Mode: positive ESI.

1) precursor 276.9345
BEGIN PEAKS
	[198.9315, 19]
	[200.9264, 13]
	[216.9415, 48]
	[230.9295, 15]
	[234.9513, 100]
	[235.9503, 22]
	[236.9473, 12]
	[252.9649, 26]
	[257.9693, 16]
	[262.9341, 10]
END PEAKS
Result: Reads as inorganic or metal-containing ion. Elutes at 6.9 min.

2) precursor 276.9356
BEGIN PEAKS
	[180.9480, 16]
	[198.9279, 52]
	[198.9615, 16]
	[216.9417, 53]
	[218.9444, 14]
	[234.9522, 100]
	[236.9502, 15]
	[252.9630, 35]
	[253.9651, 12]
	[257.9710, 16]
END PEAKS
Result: Reads as inorganic or metal-containing ion. Elutes at 7.0 min.

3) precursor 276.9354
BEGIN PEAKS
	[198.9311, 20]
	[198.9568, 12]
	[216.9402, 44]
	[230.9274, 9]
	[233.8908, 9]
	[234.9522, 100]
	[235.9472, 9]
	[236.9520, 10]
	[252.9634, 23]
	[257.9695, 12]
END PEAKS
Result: Reads as inorganic or metal-containing ion. Elutes at 7.0 min.

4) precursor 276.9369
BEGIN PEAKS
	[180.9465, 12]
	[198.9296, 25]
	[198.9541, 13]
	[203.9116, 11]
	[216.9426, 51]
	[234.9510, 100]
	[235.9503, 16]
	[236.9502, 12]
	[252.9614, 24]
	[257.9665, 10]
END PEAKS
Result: Reads as inorganic or metal-containing ion. Elutes at 7.6 min.

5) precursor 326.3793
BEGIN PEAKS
	[184.2090, 6]
	[186.2218, 38] [C12H28N+]
	[187.2266, 5]
	[250.8482, 3]
	[253.1211, 3]
	[263.8953, 3]
	[267.9181, 3]
	[282.9124, 3]
	[285.2800, 4]
	[326.3787, 100] [precursor]
END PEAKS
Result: [M]+ of C22H48N; a weak lead is Didecyl-dimethylammonium, CCCCCCCCCC[N+](C)(C)CCCCCCCCCC or something close to it. Likely class: Organonitrogen compounds. Elutes at 8.4 min.
Possible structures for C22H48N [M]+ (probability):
- Didecyl-dimethylammonium, CCCCCCCCCC[N+](C)(C)CCCCCCCCCC, p=39%
- something else, p=61%

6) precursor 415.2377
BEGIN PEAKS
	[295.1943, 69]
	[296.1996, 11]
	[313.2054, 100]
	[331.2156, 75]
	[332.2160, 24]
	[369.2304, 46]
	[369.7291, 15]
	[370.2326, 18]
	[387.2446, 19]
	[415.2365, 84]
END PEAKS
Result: Losses from the precursor: CO to 387.2446, CH2O2 to 369.2304. Candidate ion formulas, none certain: C27H31N2O2+ 0.65. If right, neutral C27H30N2O2, [M+H]+. If C27H31N2O2+: assigned ions: 387.2446 C26H31N2O+, 369.2304 C26H29N2+, 331.2156 C23H27N2+. Elutes at 9.0 min.

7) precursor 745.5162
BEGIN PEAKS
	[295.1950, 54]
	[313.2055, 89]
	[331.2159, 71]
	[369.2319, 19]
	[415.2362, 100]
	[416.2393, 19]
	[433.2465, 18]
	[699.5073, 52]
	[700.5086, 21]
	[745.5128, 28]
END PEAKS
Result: Losses from the precursor: CH2O2 to 699.5073. Candidate ion formulas, none certain: C46H69N2O6+ 0.13. Elutes at 9.2 min.

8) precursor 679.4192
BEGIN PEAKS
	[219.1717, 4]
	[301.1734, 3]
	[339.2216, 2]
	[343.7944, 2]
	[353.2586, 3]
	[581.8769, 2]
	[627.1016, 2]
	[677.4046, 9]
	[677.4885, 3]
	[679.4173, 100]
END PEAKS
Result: Composition C39H60NaO8+; not identified further. Another ion of the same compound would help confirm this. Elutes at 9.5 min.

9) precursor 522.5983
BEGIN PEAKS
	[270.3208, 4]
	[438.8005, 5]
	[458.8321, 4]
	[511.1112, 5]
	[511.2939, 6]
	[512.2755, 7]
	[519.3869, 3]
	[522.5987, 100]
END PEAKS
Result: Best ion formula, uncertain: C36H76N+. A better scan would help confirm this. Elutes at 9.7 min.

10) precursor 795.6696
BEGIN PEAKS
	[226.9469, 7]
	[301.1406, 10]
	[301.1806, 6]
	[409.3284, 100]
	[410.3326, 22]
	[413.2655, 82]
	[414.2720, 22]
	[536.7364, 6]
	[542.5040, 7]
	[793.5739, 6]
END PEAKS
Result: Best ion formula, uncertain: C46H92NaO8+. Elutes at 11.1 min.

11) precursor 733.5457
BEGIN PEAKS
	[140.1488, 7]
	[184.0739, 33] [C5H15NO4P+]
	[194.9983, 5]
	[591.5487, 5]
	[731.4849, 6]
	[733.5428, 100] [precursor]
END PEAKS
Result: Best ion formula, uncertain: C39H78N2O8P+. Elutes at 11.1 min.

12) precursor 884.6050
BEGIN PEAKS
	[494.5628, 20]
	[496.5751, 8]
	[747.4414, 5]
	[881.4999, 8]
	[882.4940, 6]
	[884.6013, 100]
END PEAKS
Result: Best ion formula, uncertain: C46H87NNaO13+. A better scan would help confirm this. Elutes at 11.5 min.

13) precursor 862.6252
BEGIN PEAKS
	[252.2680, 12] [C17H34N+]
	[264.2688, 100] [C18H34N+]
	[265.2714, 20]
	[282.2821, 29] [C18H36NO+]
	[283.2791, 16]
	[520.5075, 60] [C34H66NO2+]
	[521.5130, 26]
	[538.5184, 37] [C34H68NO3+]
	[844.6122, 45] [C46H86NO12+ loss of H2O]
	[845.6236, 33]
END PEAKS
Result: Ion C46H88NO13+, likely [M+H]+ of C46H87NO13; structure open. Likely class: Sphingolipids. Elutes at 11.5 min.

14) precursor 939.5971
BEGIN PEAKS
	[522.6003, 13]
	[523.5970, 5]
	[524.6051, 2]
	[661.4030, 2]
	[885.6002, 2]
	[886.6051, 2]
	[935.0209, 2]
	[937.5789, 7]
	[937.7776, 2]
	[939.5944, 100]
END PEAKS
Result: Best ion formula, uncertain: C56H84NaO10+. A better scan would help confirm this. Elutes at 11.5 min.

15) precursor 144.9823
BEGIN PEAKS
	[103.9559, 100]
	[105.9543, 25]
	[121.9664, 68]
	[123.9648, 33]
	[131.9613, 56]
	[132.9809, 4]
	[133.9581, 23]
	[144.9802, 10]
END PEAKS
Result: Reads as inorganic or metal-containing ion. Elutes at 11.8 min.

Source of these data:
MS platform: maXis
Clinical group: chronic periodontitis
Method: C18 reversed-phase UPLC, maXis Q-TOF, positive ESI
Time: month 3 (visit 3)
Title: Periodontitis
